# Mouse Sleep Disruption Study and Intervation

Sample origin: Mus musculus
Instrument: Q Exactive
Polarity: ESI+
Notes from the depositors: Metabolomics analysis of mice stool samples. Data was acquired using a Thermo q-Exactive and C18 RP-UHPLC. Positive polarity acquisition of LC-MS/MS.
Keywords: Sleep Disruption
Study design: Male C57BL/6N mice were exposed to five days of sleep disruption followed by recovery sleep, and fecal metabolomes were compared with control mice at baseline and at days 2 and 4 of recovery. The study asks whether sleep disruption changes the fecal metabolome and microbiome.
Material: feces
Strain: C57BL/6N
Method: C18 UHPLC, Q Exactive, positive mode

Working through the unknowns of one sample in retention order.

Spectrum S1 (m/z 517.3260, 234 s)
strong (>30%): 118.0863 [C5H12NO2+] 188.0705 [C11H10NO2+] 175.1482 [C13H19+] 221.1539 [C14H21O2+] 144.0808 [C10H10N+] 244.1698 [C16H22NO+] 193.1589 [C13H21O+] 95.0855 [C7H11+] 173.1318 [C13H17+] 119.0852 [C9H11+] 145.1011 [C11H13+] 159.1174 [C12H15+] 382.2008
medium (5-30%): 81.0699 [C6H9+] 121.1010 157.1013 [C12H13+] 135.1168 [C10H15+] 107.0854 [C8H11+]
-> Tentative composition C29H45N2O6+. This scan alone may not settle the call. Confidence 0.60.

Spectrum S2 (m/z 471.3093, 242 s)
strong (>30%): 140.0683
medium (5-30%): 95.0856 [C7H11+] 187.1483 [C14H19+] 175.1483 [C13H19+] 163.1484 [C12H19+] 173.1325 [C13H17+] 159.1170 [C12H15+] 121.1013 407.2952 [C28H39O2+ (loss of CH2O2 + H2O)] 119.0857 [C9H11+] 107.0856 [C8H11+] 161.1328 [C12H17+] 133.1013 [C10H13+] 147.1168 [C11H15+] 189.1641 [C14H21+] 81.0701 [C6H9+] 425.3063 [C28H41O3+ (loss of CH2O2)] 145.1012 [C11H13+]
-> The ion is C29H43O5+. Confidence 0.91.

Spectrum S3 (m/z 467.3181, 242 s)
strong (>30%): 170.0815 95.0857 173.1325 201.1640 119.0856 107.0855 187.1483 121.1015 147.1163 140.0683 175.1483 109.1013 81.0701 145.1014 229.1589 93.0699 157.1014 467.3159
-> By mass alone: 173.1325 C13H17+, 157.1014 C12H13+, 147.1163 C11H15+, 145.1014 C11H13+, 119.0856 C9H11+, 109.1013 C8H13+, 107.0855 C8H11+, 95.0857 C7H11+, 93.0699 C7H9+, 81.0701 C6H9+.

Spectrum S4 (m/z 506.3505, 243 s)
strong (>30%): 95.0857 [C7H11+] 161.1326 [C12H17+] 175.1484 [C13H19+] 173.1326 [C13H17+] 159.1167 [C12H15+] 81.0701 [C6H9+] 191.1433 [C13H19O+] 119.0856 [C9H11+] 147.1171 [C11H15+] 187.1485 [C14H19+] 107.0854 [C8H11+] 506.3462 [C29H48NO6+ precursor] 121.1011 145.1015 [C11H13+] 109.1012 [C8H13+] 133.1015 [C10H13+] 135.1169 [C10H15+] 149.1328 [C11H17+]
-> Ion C29H48NO6+, likely [M+NH4]+ of C29H44O6; structure open. This scan alone may not settle the call. Confidence 0.77.

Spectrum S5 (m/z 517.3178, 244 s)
strong (>30%): 188.0710 175.1484 [C13H19+] 237.1484 [C14H21O3+] 310.1806 119.0858 [C9H11+] 205.0976 95.0856 [C7H11+] 173.1327 [C13H17+] 81.0701 [C6H9+] 111.0807 [C7H11O+]
medium (5-30%): 133.1012 [C10H13+] 382.2021 219.1384 [C14H19O2+] 105.0700 [C8H9+] 109.1013 [C8H13+] 107.0856 [C8H11+] 121.1014 147.1173 [C11H15+]
-> Tentative composition C30H45O7+. Confidence 0.65.

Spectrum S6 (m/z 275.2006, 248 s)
strong (>30%): 259.1725 163.1484 [C12H19+] 275.2004 [C18H27O2+ precursor] 181.1586 [C12H21O+ (loss of C6H6O)] 119.0856 [C9H11+]
medium (5-30%): 105.0701 [C8H9+] 81.0701 [C6H9+] 133.1012 [C10H13+] 107.0855 [C8H11+] 83.0858 [C6H11+] 61.0110 97.1013 [C7H13+] 121.1012 95.0856 [C7H11+] 91.0543 [C7H7+] 67.0547 [C5H7+] 131.0855 [C10H11+] 93.0700 [C7H9+]
-> The ion is C18H27O2+. Confidence 1.00.

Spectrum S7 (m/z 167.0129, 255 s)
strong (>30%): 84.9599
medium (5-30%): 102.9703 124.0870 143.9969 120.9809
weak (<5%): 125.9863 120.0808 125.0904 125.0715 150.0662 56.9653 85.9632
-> Likely calcium adduct ion: CaC5H7N2O2+. Confidence 0.89.

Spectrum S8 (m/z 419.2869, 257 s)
strong (>30%): 419.2881 [C22H40N2NaO4+ precursor]
medium (5-30%): 203.1281 [C10H19O4+] 109.1013 [C8H13+] 71.0857 [C5H11+] 173.1172 [C9H17O3+] 95.0856 [C7H11+] 149.0229 [C8H5O3+] 121.1010 93.0700 [C7H9+] 81.0700 [C6H9+] 85.1012 [C6H13+]
weak (<5%): 139.1115 [C9H15O+] 83.0857 [C6H11+] 67.0545 [C5H7+] 133.1012 [C10H13+] 107.0854 [C8H11+] 99.0808 [C6H11O+] 293.2116 [C18H29O3+]
-> Tentative composition C22H40N2NaO4+. Another ion of the same compound would help confirm this. Confidence 0.71.

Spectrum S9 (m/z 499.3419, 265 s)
strong (>30%): 499.3419 [C31H47O5+ precursor]
medium (5-30%): 95.0856 [C7H11+] 59.0497 [C3H7O+] 81.0703 [C6H9+] 109.1015 [C8H13+] 133.1016 [C10H13+] 107.0860 [C8H11+] 119.0862 [C9H11+] 121.1012 99.0806 [C6H11O+]
weak (<5%): 161.1328 [C12H17+] 187.1489 [C14H19+] 93.0703 [C7H9+] 147.1170 [C11H15+] 71.0494 [C4H7O+] 159.1175 [C12H15+] 67.0547 [C5H7+] 145.1015 [C11H13+]
-> Tentative composition C31H47O5+. Confidence 0.53.
Chance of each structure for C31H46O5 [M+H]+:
0.08 COC(=O)C1(C)CCC2(C)CCC3(C)C(=CC(=O)C4C5(C)CCC(=O)OC(C)(C)C5CCC43C)C2C1
0.04 C=C(C)C1CCC2(C)C(C(=O)C=C3C4CC(C)(C(=O)OC)CCC4(C)CCC32C)C1(C)CCC(=O)O
0.03 C=C(C)C1CCC2(C)C(C(=O)C=C3C4CC(C)(C(=O)O)CCC4(C)CCC32C)C1(C)CCC(=O)OC
0.85 other

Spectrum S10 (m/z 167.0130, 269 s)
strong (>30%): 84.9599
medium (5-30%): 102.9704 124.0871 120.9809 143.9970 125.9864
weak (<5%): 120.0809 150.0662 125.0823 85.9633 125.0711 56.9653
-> Likely inorganic or metal-containing ion. Confidence 0.80.

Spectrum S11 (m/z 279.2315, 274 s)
strong (>30%): 225.1327 81.0701 [C6H9+] 95.0856 [C7H11+] 67.0547 [C5H7+] 279.2316 [C18H31O2+ precursor] 109.1013 [C8H13+] 149.0236 204.0440 107.0855 [C8H11+] 93.0701 [C7H9+] 135.1167 [C10H15+] 216.1275
medium (5-30%): 237.1424 121.1014 123.1171 [C9H15+] 69.0703 [C5H9+] 57.0705 [C4H9+] 85.1015 [C6H13+]
-> The ion is C18H31O2+. Confidence 1.00.

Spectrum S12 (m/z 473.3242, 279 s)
strong (>30%): 177.1640 [C13H21+] 95.0857 [C7H11+] 121.1013 109.1012 [C8H13+] 107.0857 [C8H11+] 81.0701 [C6H9+] 149.1326 [C11H17+] 119.0857 [C9H11+]
medium (5-30%): 173.1326 [C13H17+] 135.1167 [C10H15+] 161.1326 [C12H17+] 187.1485 [C14H19+] 189.1637 [C14H21+] 159.1171 [C12H15+] 147.1169 [C11H15+] 473.3252 [C27H46NaO5+ precursor] 175.1478 [C13H19+] 123.1164 [C9H15+]
-> Likely trihydroxycholestanoic acid, CC(CCCC(C)C1CCC2C3C(O)CC4CC(O)CCC4(C)C3CC(O)C12C)C(=O)O (C27H46O5, [M+Na]+). Likely class: Steroids and steroid derivatives. Another ion of the same compound would help confirm this. Confidence 0.72.

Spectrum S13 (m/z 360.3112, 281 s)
strong (>30%): 95.0856 [C7H11+] 81.0702 [C6H9+] 279.2316 [C18H31O2+ (loss of C2H11NO2)] 109.1015 [C8H13+] 163.0757 121.1013 67.0547 [C5H7+] 123.1168 [C9H15+] 147.1170 [C11H15+] 107.0857 [C8H11+] 135.1171 [C10H15+] 83.0857 [C6H11+] 297.2421 [C18H33O3+ (loss of C2H9NO)] 93.0700 [C7H9+]
medium (5-30%): 69.0704 [C5H9+] 105.0335 [C7H5O+] 133.1012 [C10H13+] 110.1047
-> Ion C20H42NO4+, likely [M+NH4]+ of C20H38O4; structure open. Confidence 0.85.

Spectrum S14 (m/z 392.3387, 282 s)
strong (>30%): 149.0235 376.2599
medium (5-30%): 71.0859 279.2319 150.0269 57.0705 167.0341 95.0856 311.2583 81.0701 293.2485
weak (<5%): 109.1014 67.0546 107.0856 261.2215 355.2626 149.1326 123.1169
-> The ion is C21H46NO5+. This scan alone may not settle the call.

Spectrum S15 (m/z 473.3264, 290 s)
strong (>30%): 409.3489 95.0857 [C7H11+] 159.1167 [C12H15+] 114.0914 173.1327 [C13H17+] 161.1328 [C12H17+] 175.1481 [C13H19+] 131.1181 133.1011 [C10H13+] 121.1012 109.1014 [C8H13+] 147.1171 [C11H15+] 189.1642 [C14H21+] 81.0700 [C6H9+] 119.0854 [C9H11+] 145.1011 [C11H13+] 221.1537 [C14H21O2+] 149.0962 [C10H13O+]
-> Ion C29H45O5+, likely [M+H]+ of C29H44O5; structure open. Confidence 0.88.
